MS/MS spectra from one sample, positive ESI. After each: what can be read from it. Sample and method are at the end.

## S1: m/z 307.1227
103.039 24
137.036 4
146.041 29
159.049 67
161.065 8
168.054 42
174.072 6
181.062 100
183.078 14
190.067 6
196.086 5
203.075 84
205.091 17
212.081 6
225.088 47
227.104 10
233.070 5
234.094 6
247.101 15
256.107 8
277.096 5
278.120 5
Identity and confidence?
Reads as calcium adduct ion (CaC16H22NONa+). Energy setting: 30.

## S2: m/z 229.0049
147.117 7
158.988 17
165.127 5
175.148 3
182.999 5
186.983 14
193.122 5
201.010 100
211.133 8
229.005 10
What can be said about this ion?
Best ion formula, uncertain: C14H6KO+. This ion alone may not settle the call. Energy setting: 15.

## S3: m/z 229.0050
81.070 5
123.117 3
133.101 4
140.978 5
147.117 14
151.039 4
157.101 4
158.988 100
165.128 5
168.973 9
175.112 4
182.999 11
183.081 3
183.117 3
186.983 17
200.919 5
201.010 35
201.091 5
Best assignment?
Ion formula C14H6KO+; adduct and structure open. This ion alone may not settle the call. Much of the strong signal is not assigned to this ion. Energy setting: 25.

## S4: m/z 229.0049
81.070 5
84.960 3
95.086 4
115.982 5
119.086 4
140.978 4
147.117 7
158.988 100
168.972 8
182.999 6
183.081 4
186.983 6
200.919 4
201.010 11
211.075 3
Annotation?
Best ion formula, uncertain: C14H6KO+. This ion alone may not settle the call. Much of the strong signal is not assigned to this ion. Energy setting: 30.

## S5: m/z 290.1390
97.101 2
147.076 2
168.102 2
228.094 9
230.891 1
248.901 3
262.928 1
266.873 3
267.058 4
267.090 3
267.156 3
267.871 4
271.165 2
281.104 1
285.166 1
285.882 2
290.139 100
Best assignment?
Ion formula C16H20NO4+; adduct and structure open. A better scan would help confirm this. Energy setting: 10.

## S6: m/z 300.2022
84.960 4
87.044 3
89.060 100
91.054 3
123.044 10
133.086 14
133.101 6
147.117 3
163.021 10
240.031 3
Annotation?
[M+NH4]+ of C12H26O7, probably Hexaethylene glycol, OCCOCCOCCOCCOCCOCCO. Likely class: Organooxygen compounds. Energy setting: 40.
Structure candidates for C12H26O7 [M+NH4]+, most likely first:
  Hexaethylene glycol, OCCOCCOCCOCCOCCOCCO 86%
  not listed 14%
Peak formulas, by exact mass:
  133.101 C10H13+
  133.086 C6H13O3+
  123.044 C7H7O2+
  89.060 C4H9O2+

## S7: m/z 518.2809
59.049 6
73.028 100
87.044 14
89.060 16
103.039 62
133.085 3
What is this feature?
Likely formula C21H40O13 ([M+NH4]+, ion C21H44NO13+). Likely class: Carboxylic acids and derivatives. A better scan would help confirm this. Energy setting: 50.
Structure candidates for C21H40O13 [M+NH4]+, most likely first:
  O=COCCOCCOCCOCCOCCOCCOCCOCCOCCOCC(=O)O (in silico) 9%
  COC(=O)COCCOCCOCCOCCOCCOCCOCCOCCOCC(=O)O 4%
  not listed 87%
Peak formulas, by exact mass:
  103.039 C4H7O3+
  89.060 C4H9O2+
  87.044 C4H7O2+
  73.028 C3H5O2+
  59.049 C3H7O+

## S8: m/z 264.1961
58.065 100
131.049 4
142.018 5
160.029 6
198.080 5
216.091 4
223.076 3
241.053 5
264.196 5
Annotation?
Likely formula C16H25NO2 ([M+H]+, ion C16H26NO2+). A better scan would help confirm this. Energy setting: 25.
Peak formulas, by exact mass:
  264.196 C16H26NO2+ precursor
  131.049 C9H7O+
  58.065 C3H8N+

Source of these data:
Species named by the depositors: Homo sapiens
Title: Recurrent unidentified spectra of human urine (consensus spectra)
